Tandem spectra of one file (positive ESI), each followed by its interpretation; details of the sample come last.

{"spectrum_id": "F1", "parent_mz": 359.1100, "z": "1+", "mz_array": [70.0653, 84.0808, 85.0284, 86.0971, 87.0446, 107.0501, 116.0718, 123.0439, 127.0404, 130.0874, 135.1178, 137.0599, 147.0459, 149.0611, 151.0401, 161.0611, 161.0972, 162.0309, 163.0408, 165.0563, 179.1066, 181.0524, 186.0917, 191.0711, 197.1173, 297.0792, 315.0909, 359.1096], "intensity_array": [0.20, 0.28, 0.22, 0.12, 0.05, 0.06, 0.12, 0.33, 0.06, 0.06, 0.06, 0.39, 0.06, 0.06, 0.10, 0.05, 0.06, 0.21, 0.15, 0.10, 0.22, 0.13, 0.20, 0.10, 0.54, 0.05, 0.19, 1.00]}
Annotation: Low-mass fragments fit 135.1178 C10H15+, 107.0501 C7H7O+, 87.0446 C4H7O2+, 86.0971 C5H12N+, 85.0284 C4H5O2+, 84.0808 C5H10N+, 70.0653 C4H8N+. Commonly read as 86.0971 (leucine or isoleucine immonium), 84.0808 (lysine or pipecolate immonium), 70.0653 (proline immonium), though other structures fit. RT = 1.9 min

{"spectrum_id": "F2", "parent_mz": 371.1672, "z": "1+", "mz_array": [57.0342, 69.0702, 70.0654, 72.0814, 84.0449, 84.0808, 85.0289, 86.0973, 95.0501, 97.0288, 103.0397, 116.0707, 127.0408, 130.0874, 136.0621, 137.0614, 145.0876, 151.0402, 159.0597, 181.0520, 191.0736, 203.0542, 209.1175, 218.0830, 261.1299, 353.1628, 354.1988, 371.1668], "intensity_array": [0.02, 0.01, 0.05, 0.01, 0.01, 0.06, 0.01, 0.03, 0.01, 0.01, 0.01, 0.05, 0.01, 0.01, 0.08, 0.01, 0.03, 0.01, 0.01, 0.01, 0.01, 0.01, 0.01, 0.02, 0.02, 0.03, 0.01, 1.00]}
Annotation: Low-mass fragments fit 116.0707 C5H10NO2+, 103.0397 C4H7O3+, 97.0288 C5H5O2+, 95.0501 C6H7O+, 86.0973 C5H12N+, 85.0289 C4H5O2+, 84.0808 C5H10N+, 84.0449 C4H6NO+, 72.0814 C4H10N+, 70.0654 C4H8N+, 69.0702 C5H9+, 57.0342 C3H5O+. Commonly read as 86.0973 (leucine or isoleucine immonium), 84.0808 (lysine or pipecolate immonium), 70.0654 (proline immonium), though other structures fit. RT = 1.8 min

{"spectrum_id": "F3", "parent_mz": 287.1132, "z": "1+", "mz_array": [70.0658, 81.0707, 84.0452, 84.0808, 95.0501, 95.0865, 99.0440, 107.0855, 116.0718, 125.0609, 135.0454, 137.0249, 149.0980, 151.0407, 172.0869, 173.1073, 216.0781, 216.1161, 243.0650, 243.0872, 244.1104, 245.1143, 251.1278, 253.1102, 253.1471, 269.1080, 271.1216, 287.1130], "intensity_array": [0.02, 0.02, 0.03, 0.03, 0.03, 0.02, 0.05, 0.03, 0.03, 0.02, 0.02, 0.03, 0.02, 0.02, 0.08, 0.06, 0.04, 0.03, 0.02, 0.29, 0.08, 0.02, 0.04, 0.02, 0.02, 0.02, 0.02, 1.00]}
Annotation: Likely 10-(2-hydroxyethyl)-7,8-dimethylbenzo[g]pteridine-2,4-dione, Cc1cc2nc3c(=O)[nH]c(=O)nc-3n(CCO)c2cc1C (C14H14N4O3, [M+H]+). RT = 2.1 min.
Ranked candidates for C14H14N4O3 [M+H]+: 10-(2-hydroxyethyl)-7,8-dimethylbenzo[g]pteridine-2,4-dione, Cc1cc2nc3c(=O)[nH]c(=O)nc-3n(CCO)c2cc1C, p=71%; not listed, p=29%
Annotated peaks: m/z 287.1130 C14H15N4O3+ precursor; m/z 243.0872 C12H11N4O2+ loss of C2H4O; m/z 173.1073 C11H13N2+; m/z 172.0869 C10H10N3+; m/z 107.0855 C8H11+; m/z 99.0440 C5H7O2+; m/z 95.0865 C7H11+; m/z 84.0808 C5H10N+; m/z 84.0452 C4H6NO+; m/z 81.0707 C6H9+; m/z 70.0658 C4H8N+

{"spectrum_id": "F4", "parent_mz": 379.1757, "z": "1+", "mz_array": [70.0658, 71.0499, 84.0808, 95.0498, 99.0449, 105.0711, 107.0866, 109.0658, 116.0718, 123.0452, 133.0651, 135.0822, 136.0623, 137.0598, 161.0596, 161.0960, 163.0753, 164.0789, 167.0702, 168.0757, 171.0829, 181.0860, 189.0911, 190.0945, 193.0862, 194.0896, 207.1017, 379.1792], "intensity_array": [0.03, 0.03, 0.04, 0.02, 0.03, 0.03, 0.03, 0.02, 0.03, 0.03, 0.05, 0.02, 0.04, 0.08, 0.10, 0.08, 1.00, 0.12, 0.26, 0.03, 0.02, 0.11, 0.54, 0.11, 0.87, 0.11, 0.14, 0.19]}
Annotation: Best ion formula, uncertain: C20H27O7+. This ion alone may not settle the call. RT = 2.2 min.
Annotated peaks: m/z 379.1792 C20H27O7+ precursor; m/z 207.1017 C12H15O3+; m/z 193.0862 C11H13O3+; m/z 189.0911 C12H13O2+; m/z 181.0860 C10H13O3+; m/z 167.0702 C9H11O3+; m/z 163.0753 C10H11O2+; m/z 161.0960 C11H13O+; m/z 161.0596 C10H9O2+; m/z 137.0598 C8H9O2+; m/z 133.0651 C9H9O+

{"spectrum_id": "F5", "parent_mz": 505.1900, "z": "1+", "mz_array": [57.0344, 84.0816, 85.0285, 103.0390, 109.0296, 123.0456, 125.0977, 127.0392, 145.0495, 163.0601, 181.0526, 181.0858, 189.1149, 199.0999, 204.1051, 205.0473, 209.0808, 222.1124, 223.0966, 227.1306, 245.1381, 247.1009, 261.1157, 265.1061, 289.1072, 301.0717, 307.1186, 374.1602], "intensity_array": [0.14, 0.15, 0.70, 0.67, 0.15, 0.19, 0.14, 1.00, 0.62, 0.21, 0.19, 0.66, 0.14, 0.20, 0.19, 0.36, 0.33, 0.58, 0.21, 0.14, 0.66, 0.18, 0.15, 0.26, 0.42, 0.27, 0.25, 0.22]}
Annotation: Precursor loses C12H20O10 to 181.0858. Low-mass fragments fit 127.0392 C6H7O3+, 103.0390 C4H7O3+, 85.0285 C4H5O2+, 84.0816 C5H10N+, 57.0344 C3H5O+. RT = 1.9 min

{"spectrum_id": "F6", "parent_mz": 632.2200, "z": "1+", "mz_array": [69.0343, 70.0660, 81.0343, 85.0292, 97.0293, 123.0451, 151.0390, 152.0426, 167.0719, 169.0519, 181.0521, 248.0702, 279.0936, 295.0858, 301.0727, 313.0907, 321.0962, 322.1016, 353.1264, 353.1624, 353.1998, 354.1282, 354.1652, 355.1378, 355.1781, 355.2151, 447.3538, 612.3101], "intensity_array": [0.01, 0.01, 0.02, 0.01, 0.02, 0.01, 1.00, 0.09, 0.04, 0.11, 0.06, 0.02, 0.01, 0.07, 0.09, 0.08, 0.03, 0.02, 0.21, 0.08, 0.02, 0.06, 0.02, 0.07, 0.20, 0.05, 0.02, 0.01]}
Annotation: Best ion formula, uncertain: C27H38NO16+. RT = 1.9 min.
Ranked candidates for C27H34O16 [M+NH4]+: COc1cc(OC2OC(COC(=O)c3ccc(O)c(OC)c3)C(OC3OC(CO)C(O)C(O)C3O)C(O)C2O)ccc1O, p=14%; not listed, p=86%
Annotated peaks: m/z 355.1781 C21H25NO4+•; m/z 355.1378 C17H23O8+; m/z 313.0907 C14H17O8+; m/z 169.0519 C11H7NO+•; m/z 151.0390 C8H7O3+

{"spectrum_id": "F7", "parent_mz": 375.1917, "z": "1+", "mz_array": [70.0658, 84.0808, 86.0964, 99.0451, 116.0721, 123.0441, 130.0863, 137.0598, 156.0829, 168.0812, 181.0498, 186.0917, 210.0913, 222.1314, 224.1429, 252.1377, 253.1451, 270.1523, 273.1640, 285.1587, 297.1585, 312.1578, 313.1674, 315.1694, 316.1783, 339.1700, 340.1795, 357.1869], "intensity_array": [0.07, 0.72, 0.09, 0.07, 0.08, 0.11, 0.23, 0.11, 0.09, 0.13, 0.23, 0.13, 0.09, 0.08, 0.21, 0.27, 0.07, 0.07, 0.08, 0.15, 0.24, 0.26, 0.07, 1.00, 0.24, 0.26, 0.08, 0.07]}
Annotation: C20H27N2O5+; most likely C20H26N2O5 as [M+H]+. No structure assigned. RT = 2.1 min.
Annotated peaks: m/z 339.1700 C20H23N2O3+ loss of 2 H2O; m/z 316.1783 C18H24N2O3+•; m/z 315.1694 C18H23N2O3+ loss of C2H4O2; m/z 312.1578 C19H22NO3+ loss of CH5NO2; m/z 297.1585 C18H21N2O2+ loss of C2H6O3; m/z 285.1587 C17H21N2O2+ loss of C3H6O3; m/z 252.1377 C17H18NO+; m/z 224.1429 C16H18N+; m/z 210.0913 C14H12NO+; m/z 186.0917 C12H12NO+; m/z 181.0498 C9H9O4+; m/z 168.0812 C12H10N+; m/z 137.0598 C8H9O2+; m/z 130.0863 C6H12NO2+; m/z 123.0441 C7H7O2+; m/z 86.0964 C5H12N+; m/z 84.0808 C5H10N+; m/z 70.0658 C4H8N+

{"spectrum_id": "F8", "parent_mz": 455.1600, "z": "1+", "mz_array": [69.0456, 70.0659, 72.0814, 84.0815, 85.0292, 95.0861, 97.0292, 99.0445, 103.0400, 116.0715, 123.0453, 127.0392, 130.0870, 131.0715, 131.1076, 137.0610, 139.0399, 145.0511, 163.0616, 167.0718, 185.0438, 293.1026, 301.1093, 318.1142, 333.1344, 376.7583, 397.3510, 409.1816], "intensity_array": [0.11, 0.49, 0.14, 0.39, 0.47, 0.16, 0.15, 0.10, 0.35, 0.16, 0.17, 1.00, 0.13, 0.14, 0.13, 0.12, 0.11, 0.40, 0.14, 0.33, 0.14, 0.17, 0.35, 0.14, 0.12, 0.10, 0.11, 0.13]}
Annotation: Low-mass fragments fit 139.0399 C7H7O3+, 131.1076 C7H15O2+, 130.0870 C6H12NO2+, 127.0392 C6H7O3+, 116.0715 C5H10NO2+, 99.0445 C5H7O2+, 97.0292 C5H5O2+, 95.0861 C7H11+, 85.0292 C4H5O2+, 84.0815 C5H10N+, 72.0814 C4H10N+, 70.0659 C4H8N+, 69.0456 C3H5N2+. Commonly read as 84.0815 (lysine or pipecolate immonium), 70.0659 (proline immonium), though other structures fit. RT = 1.8 min

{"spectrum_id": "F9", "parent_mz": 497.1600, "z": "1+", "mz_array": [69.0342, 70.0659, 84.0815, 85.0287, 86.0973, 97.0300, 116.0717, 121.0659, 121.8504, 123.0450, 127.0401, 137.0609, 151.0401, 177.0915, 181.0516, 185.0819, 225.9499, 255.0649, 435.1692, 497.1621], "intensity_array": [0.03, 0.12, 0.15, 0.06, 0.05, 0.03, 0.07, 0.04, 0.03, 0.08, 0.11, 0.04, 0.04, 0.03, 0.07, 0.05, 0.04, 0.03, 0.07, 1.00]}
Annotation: Low-mass fragments fit 123.0450 C7H7O2+, 86.0973 C5H12N+, 85.0287 C4H5O2+, 84.0815 C5H10N+, 70.0659 C4H8N+, 69.0342 C4H5O+. Commonly read as 86.0973 (leucine or isoleucine immonium), 84.0815 (lysine or pipecolate immonium), 70.0659 (proline immonium), though other structures fit. RT = 2.0 min

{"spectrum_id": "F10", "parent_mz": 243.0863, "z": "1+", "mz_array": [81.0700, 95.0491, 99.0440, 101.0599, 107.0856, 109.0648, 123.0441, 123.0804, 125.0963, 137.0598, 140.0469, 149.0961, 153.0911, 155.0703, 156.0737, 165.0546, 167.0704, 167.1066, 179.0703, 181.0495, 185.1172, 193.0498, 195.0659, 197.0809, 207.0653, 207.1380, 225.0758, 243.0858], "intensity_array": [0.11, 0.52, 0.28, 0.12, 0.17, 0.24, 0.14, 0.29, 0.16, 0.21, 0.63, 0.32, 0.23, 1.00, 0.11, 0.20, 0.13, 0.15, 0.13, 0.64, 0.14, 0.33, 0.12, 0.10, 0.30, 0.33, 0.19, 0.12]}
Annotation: [M+H]+ of C11H14O6; best candidate, uncertain: 2,3-dihydroxy-1-(4-hydroxy-3,5-dimethoxyphenyl)propan-1-one, COc1cc(C(=O)C(O)CO)cc(OC)c1O. RT = 1.9 min.
Ranked candidates for C11H14O6 [M+H]+: 2,3-dihydroxy-1-(4-hydroxy-3,5-dimethoxyphenyl)propan-1-one, COc1cc(C(=O)C(O)CO)cc(OC)c1O, p=59%; methyl 2-hydroxy-2-(4-hydroxy-3,5-dimethoxyphenyl)acetate, COC(=O)C(O)c1cc(OC)c(O)c(OC)c1, p=3%; not listed, p=38%
Annotated peaks: m/z 243.0858 C11H15O6+ precursor; m/z 225.0758 C11H13O5+ loss of H2O; m/z 207.0653 C11H11O4+ loss of 2 H2O; m/z 197.0809 C10H13O4+ loss of CH2O2; m/z 195.0659 C10H11O4+ loss of CH4O2; m/z 193.0498 C10H9O4+ loss of CH6O2; m/z 181.0495 C9H9O4+ loss of C2H6O2; m/z 179.0703 C10H11O3+ loss of CH2O2 + H2O; m/z 167.0704 C9H11O3+ loss of C2H4O3; m/z 165.0546 C9H9O3+ loss of C2H6O3; m/z 155.0703 C8H11O3+ loss of C3H4O3; m/z 153.0911 C9H13O2+ loss of C2H2O4; m/z 140.0469 C7H8O3+•; m/z 137.0598 C8H9O2+; m/z 125.0963 C8H13O+; m/z 123.0804 C8H11O+; m/z 123.0441 C7H7O2+; m/z 109.0648 C7H9O+; m/z 107.0856 C8H11+; m/z 101.0599 C5H9O2+; m/z 99.0440 C5H7O2+; m/z 95.0491 C6H7O+; m/z 81.0700 C6H9+

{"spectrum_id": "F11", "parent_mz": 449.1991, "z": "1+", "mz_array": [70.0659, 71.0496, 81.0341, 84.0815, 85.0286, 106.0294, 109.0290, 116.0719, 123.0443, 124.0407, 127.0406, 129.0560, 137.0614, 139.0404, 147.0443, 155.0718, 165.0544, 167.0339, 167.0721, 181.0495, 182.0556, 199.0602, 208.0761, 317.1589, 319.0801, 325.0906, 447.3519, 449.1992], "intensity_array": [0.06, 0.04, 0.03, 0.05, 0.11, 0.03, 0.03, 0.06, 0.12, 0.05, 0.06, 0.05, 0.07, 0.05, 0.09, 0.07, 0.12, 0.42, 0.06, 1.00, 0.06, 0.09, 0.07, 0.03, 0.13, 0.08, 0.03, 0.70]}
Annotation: Low-mass fragments fit 123.0443 C7H7O2+, 85.0286 C4H5O2+, 84.0815 C5H10N+, 70.0659 C4H8N+. RT = 2.2 min

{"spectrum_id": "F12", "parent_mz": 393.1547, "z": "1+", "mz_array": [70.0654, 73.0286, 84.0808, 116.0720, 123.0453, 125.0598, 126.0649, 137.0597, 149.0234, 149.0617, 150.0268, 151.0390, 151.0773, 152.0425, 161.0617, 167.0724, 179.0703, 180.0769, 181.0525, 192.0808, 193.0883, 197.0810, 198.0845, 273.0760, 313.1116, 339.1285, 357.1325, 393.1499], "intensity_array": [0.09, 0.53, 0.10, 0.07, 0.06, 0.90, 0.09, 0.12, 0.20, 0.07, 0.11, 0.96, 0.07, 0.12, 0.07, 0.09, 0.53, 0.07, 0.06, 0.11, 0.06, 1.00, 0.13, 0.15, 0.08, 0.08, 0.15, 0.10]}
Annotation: The ion at 197.0810 would be the monomer if this is a proton-bound dimer. Precursor loses 2 H2O to 357.1325. Low-mass fragments fit 84.0808 C5H10N+, 73.0286 C3H5O2+, 70.0654 C4H8N+. RT = 2.0 min

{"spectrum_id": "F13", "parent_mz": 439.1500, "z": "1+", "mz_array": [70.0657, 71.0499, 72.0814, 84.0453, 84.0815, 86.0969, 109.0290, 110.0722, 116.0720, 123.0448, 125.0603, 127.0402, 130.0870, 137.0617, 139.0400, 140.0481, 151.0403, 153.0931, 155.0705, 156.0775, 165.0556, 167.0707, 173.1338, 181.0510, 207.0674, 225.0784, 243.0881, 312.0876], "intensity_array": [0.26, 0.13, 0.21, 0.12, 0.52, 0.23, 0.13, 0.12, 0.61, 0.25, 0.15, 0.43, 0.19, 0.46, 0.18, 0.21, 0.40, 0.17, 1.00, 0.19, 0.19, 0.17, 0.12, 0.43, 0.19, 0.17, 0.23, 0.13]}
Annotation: Low-mass fragments fit 155.0705 C8H11O3+, 130.0870 C6H12NO2+, 125.0603 C7H9O2+, 123.0448 C7H7O2+, 109.0290 C6H5O2+, 86.0969 C5H12N+, 84.0815 C5H10N+, 84.0453 C4H6NO+, 72.0814 C4H10N+, 71.0499 C4H7O+, 70.0657 C4H8N+. Commonly read as 86.0969 (leucine or isoleucine immonium), 84.0815 (lysine or pipecolate immonium), 70.0657 (proline immonium), though other structures fit. RT = 2.1 min

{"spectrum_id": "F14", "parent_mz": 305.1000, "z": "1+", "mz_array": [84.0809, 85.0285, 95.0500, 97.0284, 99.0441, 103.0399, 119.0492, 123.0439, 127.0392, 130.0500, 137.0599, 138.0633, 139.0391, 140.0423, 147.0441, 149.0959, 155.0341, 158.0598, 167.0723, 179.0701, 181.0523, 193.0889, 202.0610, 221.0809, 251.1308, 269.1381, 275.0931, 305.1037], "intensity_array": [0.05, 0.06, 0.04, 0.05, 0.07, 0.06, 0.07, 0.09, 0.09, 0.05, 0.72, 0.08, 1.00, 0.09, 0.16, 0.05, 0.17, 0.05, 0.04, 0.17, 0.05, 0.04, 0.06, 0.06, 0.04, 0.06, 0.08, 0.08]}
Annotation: [M+H]+ of C16H16O6; best candidate, uncertain: Symplocosidin, COc1cc(C2Oc3cc(O)cc(O)c3CC2O)ccc1O. RT = 2.0 min.
Ranked candidates for C16H16O6 [M+H]+: Symplocosidin, COc1cc(C2Oc3cc(O)cc(O)c3CC2O)ccc1O, p=54%; 4'-O-Methylcatechin, COc1ccc(C2Oc3cc(O)cc(O)c3CC2O)cc1O, p=10%; not listed, p=36%
Annotated peaks: m/z 305.1037 C16H17O6+ precursor; m/z 221.0809 C12H13O4+ loss of C4H4O2; m/z 179.0701 C10H11O3+; m/z 155.0341 C7H7O4+; m/z 149.0959 C10H13O+; m/z 147.0441 C9H7O2+; m/z 139.0391 C7H7O3+; m/z 137.0599 C8H9O2+; m/z 127.0392 C6H7O3+; m/z 123.0439 C7H7O2+; m/z 119.0492 C8H7O+; m/z 103.0399 C4H7O3+; m/z 99.0441 C5H7O2+; m/z 97.0284 C5H5O2+; m/z 85.0285 C4H5O2+

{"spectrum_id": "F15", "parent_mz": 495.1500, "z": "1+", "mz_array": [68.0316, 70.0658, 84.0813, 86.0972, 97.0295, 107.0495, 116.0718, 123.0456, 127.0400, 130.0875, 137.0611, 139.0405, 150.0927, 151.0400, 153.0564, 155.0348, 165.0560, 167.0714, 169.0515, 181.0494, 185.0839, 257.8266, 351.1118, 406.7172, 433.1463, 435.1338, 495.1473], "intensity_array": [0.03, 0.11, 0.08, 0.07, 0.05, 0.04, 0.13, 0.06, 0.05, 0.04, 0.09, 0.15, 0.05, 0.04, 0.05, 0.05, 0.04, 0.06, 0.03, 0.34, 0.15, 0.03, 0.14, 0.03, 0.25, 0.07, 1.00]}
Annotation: Low-mass fragments fit 155.0348 C7H7O4+, 107.0495 C7H7O+, 86.0972 C5H12N+, 84.0813 C5H10N+, 70.0658 C4H8N+. Commonly read as 86.0972 (leucine or isoleucine immonium), 84.0813 (lysine or pipecolate immonium), 70.0658 (proline immonium), though other structures fit. RT = 2.0 min

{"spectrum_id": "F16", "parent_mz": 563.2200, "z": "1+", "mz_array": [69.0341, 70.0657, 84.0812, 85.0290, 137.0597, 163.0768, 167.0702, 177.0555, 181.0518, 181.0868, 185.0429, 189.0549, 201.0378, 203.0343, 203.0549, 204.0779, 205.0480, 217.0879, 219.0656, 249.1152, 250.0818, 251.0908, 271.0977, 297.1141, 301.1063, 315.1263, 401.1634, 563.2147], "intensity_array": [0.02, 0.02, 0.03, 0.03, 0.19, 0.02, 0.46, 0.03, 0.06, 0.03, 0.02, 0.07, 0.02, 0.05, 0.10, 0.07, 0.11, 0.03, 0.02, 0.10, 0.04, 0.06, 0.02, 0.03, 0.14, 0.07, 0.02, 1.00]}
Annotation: Low-mass fragments fit 85.0290 C4H5O2+, 84.0812 C5H10N+, 69.0341 C4H5O+. RT = 2.2 min

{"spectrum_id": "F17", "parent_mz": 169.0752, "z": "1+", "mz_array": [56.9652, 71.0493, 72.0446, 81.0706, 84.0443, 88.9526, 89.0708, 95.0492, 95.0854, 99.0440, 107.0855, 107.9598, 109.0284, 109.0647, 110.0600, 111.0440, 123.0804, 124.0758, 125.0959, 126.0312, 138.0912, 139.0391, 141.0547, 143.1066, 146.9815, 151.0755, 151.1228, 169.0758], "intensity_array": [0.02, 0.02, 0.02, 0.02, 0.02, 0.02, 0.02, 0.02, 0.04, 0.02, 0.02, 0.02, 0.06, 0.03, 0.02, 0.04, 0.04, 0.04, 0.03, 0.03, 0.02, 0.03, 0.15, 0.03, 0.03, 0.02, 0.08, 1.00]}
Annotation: Low-mass fragments fit 89.0708 C3H9N2O+. RT = 1.8 min

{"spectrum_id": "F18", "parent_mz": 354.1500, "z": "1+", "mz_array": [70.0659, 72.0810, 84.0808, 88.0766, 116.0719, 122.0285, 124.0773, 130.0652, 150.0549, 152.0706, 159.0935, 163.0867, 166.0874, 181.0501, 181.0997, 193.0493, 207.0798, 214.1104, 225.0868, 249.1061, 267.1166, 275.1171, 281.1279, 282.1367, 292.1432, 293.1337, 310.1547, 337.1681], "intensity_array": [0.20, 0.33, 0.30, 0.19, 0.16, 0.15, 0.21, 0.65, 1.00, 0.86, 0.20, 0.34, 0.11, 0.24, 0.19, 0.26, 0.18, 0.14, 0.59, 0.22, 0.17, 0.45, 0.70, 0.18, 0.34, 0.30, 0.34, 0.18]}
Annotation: Low-mass fragments fit 130.0652 C9H8N+, 88.0766 C4H10NO+, 84.0808 C5H10N+, 72.0810 C4H10N+, 70.0659 C4H8N+. Commonly read as 130.0652 (indole methylene), 84.0808 (lysine or pipecolate immonium), 70.0659 (proline immonium), though other structures fit. RT = 1.9 min

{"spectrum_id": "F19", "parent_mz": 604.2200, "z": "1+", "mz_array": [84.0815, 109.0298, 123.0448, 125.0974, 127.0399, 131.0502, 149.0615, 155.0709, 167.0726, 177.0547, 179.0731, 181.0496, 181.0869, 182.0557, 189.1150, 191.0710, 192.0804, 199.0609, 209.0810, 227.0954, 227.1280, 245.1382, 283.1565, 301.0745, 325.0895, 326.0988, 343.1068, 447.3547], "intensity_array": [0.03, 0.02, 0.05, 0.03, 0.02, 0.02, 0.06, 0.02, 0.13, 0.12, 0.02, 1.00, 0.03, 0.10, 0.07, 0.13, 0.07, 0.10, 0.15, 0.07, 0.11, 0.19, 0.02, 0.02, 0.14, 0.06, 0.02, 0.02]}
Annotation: Tentatively COc1cc(C(=O)OCC2OC(OC(CO)C(O)c3cc(OC)c(O)c(OC)c3)C(O)C(O)C2O)cc(OC)c1O or a related isomer (C26H34O15, [M+NH4]+). RT = 2.0 min.
Ranked candidates for C26H34O15 [M+NH4]+: COc1cc(C(=O)OCC2OC(OC(CO)C(O)c3cc(OC)c(O)c(OC)c3)C(O)C(O)C2O)cc(OC)c1O, p=34%; COc1cc(C(=O)OCC2OC(Oc3c(OC)cc(C(O)C(O)CO)cc3OC)C(O)C(O)C2O)cc(OC)c1O (in silico), p=4%; not listed, p=62%
Annotated peaks: m/z 325.0895 C15H17O8+; m/z 245.1382 C12H21O5+; m/z 227.1280 C12H19O4+; m/z 209.0810 C11H13O4+; m/z 199.0609 C9H11O5+; m/z 192.0804 C14H10N+; m/z 191.0710 C11H11O3+; m/z 181.0496 C9H9O4+; m/z 177.0547 C10H9O3+; m/z 167.0726 C12H9N+•; m/z 123.0448 C7H7O2+

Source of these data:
Organism: Homo sapiens
MS platform: Q Exactive
Study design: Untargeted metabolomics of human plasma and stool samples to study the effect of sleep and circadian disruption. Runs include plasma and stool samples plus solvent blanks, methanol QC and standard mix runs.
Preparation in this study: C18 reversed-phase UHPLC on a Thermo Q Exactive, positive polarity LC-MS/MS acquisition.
Method: C18 RP-UHPLC, positive mode, Q Exactive
Material: feces
Title: ONR HumanStudy
Accession: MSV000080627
